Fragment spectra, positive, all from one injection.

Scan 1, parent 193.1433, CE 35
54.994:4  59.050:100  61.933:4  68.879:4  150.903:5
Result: Best ion formula, uncertain: C9H21O4+. RT 216 s.

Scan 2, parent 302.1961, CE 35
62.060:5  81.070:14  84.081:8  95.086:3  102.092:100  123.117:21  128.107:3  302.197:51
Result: [M+H]+ of C15H27NO5; best candidate, uncertain: CC1(C)CC(OC(=O)CCC(=O)O)CC(C)(C)N1CCO. RT 220 s.
Chance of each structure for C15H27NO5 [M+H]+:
CC1(C)CC(OC(=O)CCC(=O)O)CC(C)(C)N1CCO 0.64
CC1(C)CC(O)CC(C)(C)N1CCOC(=O)CCC(=O)O 0.05
CCON1C(C)(C)CC(OC(=O)CCC(=O)O)CC1(C)C 0.04
CC(O)N1C(C)(C)CC(OC(=O)CCC(=O)O)CC1(C)C 0.03
not listed 0.24

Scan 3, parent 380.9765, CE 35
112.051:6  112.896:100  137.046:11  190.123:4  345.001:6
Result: Likely inorganic or metal-containing ion. A better scan would help confirm this. RT 221 s.

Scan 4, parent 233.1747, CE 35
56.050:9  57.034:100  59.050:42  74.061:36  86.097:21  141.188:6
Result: No confident formula. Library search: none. RT 223 s.

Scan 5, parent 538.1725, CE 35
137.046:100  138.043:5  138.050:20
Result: The ion is C20H25N8O10+. What was isolated is the M+1 isotope of that ion. RT 223 s.

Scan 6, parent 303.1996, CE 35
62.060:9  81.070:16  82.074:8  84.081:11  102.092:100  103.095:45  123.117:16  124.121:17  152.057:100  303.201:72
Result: The ion is C15H28NO5+. What was isolated is the M+1 isotope of that ion. RT 224 s.

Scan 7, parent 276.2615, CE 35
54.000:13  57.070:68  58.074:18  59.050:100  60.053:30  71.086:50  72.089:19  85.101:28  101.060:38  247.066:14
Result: Ion C16H35O3+, likely [M+H]+ of C16H34O3; structure open. What was isolated is the M+1 isotope of that ion. RT 225 s.

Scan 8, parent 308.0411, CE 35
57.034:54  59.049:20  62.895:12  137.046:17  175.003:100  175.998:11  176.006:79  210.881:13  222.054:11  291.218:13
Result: No confident formula. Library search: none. The spectrum may be mixed. RT 219 s.

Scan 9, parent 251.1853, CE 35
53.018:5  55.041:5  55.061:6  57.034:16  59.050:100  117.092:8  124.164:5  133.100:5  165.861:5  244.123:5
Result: [M+H]+ of C12H26O5; best candidate, uncertain: Tetrapropylene glycol, CC(O)COC(C)COC(C)COC(C)CO. A better scan would help confirm this. RT 221 s.
Chance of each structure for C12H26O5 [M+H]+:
Tetrapropylene glycol, CC(O)COC(C)COC(C)COC(C)CO 0.59
CC(O)COC(C)COCC(C)OCC(C)O 0.06
not listed 0.35

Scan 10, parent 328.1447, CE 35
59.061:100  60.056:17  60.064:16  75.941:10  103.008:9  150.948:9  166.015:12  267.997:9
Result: Candidate ion formulas, none certain: C21H18N3O+ (score 0.14, explains 42%). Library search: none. RT 225 s.

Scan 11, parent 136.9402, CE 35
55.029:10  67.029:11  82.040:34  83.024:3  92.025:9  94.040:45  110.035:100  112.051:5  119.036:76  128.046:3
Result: No confident formula. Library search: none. The spectrum may be mixed. RT 219 s.

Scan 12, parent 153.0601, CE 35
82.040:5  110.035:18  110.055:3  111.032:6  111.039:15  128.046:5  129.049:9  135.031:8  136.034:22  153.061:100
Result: Neutral losses: NH3 to 136.034, HNCO to 110.055. The ion is C5H6N5O+. What was isolated is the M+1 isotope of that ion. RT 224 s.

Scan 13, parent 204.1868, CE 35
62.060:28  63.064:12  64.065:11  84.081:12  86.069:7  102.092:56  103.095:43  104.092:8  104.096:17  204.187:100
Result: Best ion formula, uncertain: C11H24NO2+. What was isolated is the M+2 isotope of that ion. RT 215 s.

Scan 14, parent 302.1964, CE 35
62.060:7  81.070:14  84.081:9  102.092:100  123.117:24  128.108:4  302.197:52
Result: [M+H]+ of C15H27NO5; best candidate, uncertain: CC1(C)CC(OC(=O)CCC(=O)O)CC(C)(C)N1CCO. RT 224 s.
Chance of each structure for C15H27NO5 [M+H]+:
CC1(C)CC(OC(=O)CCC(=O)O)CC(C)(C)N1CCO 0.65
CC1(C)CC(O)CC(C)(C)N1CCOC(=O)CCC(=O)O 0.05
CCON1C(C)(C)CC(OC(=O)CCC(=O)O)CC1(C)C 0.04
CC(O)N1C(C)(C)CC(OC(=O)CCC(=O)O)CC1(C)C 0.03
not listed 0.23

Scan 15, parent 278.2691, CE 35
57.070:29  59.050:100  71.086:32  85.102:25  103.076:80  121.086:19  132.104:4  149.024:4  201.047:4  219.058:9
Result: [M+NH4]+ of C15H32O3; a weak lead is 1-[2-(2-methoxyethoxy)ethoxy]decane, CCCCCCCCCCOCCOCCOC or something close to it. Likely class: Organooxygen compounds. RT 224 s.
Chance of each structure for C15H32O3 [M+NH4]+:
1-[2-(2-methoxyethoxy)ethoxy]decane, CCCCCCCCCCOCCOCCOC 0.52
2-(1-decoxypropan-2-yloxy)ethanol, CCCCCCCCCCOCC(C)OCCO 0.04
not listed 0.44

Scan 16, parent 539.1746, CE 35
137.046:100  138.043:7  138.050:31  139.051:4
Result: Best ion formula, uncertain: C20H25N8O10+. What was isolated is the M+2 isotope of that ion. RT 218 s.

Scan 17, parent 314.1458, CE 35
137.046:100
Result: Best ion formula, uncertain: C12H20N5O5+. A better scan would help confirm this. RT 214 s.

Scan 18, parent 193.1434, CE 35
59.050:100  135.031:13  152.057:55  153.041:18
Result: Ion C9H21O4+, likely [M+H]+ of C9H20O4; structure open. Likely class: Organooxygen compounds. RT 221 s.
Chance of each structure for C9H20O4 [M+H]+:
2-[2-(2-hydroxypropoxy)propoxy]propan-1-ol, CC(O)COC(C)COC(C)CO 0.09
1-[2-(2-hydroxypropoxy)propoxy]propan-2-ol, CC(O)COCC(C)OCC(C)O 0.04
not listed 0.87

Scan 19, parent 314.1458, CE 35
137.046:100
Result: Best ion formula, uncertain: C12H20N5O5+. A better scan would help confirm this. RT 219 s.

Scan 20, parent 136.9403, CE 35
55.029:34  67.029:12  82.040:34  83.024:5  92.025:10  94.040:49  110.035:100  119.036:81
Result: No confident formula. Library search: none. The spectrum may be mixed. RT 224 s.

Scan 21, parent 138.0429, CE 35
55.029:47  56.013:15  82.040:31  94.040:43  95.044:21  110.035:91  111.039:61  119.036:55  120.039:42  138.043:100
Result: No confident formula. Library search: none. The spectrum may be mixed. RT 221 s.

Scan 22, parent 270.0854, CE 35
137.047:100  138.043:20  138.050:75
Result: No confident formula. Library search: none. The spectrum may be mixed. RT 220 s.

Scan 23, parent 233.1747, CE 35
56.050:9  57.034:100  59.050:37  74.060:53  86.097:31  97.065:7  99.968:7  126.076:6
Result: No confident formula. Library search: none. RT 218 s.

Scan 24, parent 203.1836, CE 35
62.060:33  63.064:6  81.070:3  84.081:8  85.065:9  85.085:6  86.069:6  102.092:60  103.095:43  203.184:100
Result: The ion is C11H24NO2+. Likely class: Piperidines. What was isolated is the M+1 isotope of that ion. RT 215 s.

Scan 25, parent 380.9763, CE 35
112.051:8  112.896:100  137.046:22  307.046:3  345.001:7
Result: Likely inorganic or metal-containing ion. A better scan would help confirm this. RT 216 s.

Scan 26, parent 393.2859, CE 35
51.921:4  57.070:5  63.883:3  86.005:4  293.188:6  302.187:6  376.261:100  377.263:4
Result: Neutral losses: NH3 to 376.261. [M+NH4]+ of C21H33N3O3; best candidate, uncertain: CC(C)(C)C(=O)Nc1cc(NC(=O)C(C)(C)C)cc(NC(=O)C(C)(C)C)c1. Likely class: Benzene and substituted derivatives. RT 220 s.
Chance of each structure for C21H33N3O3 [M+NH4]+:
CC(C)(C)C(=O)Nc1cc(NC(=O)C(C)(C)C)cc(NC(=O)C(C)(C)C)c1 0.64
N-[3,5-bis(2-methylbutanoylamino)phenyl]-2-methylbutanamide, CCC(C)C(=O)Nc1cc(NC(=O)C(C)CC)cc(NC(=O)C(C)CC)c1 0.05
not listed 0.31

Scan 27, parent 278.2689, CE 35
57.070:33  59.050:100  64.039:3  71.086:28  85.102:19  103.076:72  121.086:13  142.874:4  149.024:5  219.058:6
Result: [M+NH4]+ of C15H32O3; a weak lead is 1-[2-(2-methoxyethoxy)ethoxy]decane, CCCCCCCCCCOCCOCCOC or something close to it. Likely class: Organooxygen compounds. RT 219 s.
Chance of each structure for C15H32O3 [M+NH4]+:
1-[2-(2-methoxyethoxy)ethoxy]decane, CCCCCCCCCCOCCOCCOC 0.52
2-(1-decoxypropan-2-yloxy)ethanol, CCCCCCCCCCOCC(C)OCCO 0.04
not listed 0.44

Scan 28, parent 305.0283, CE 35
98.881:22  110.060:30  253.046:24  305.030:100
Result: The ion is C10H10KN4O5+. This ion alone may not settle the call. RT 219 s.

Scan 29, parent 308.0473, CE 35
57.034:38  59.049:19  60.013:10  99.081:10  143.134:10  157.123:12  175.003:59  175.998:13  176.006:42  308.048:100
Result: Neutral losses: C5H8O4 to 176.006. [M+K]+ of C10H12N4O5; a weak lead is Inosine, O=c1nc[nH]c2c1ncn2C1OC(CO)C(O)C1O or something close to it. What was isolated is the M+1 isotope of that ion. RT 222 s.

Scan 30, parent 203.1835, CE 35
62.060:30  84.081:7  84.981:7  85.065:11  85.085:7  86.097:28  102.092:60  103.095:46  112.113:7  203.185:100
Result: The ion is C11H24NO2+. Likely class: Piperidines. What was isolated is the M+1 isotope of that ion. RT 223 s.

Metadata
Sample origin: Vibrio cholerae
MS platform: Thermo Fusion Orbitrap
Run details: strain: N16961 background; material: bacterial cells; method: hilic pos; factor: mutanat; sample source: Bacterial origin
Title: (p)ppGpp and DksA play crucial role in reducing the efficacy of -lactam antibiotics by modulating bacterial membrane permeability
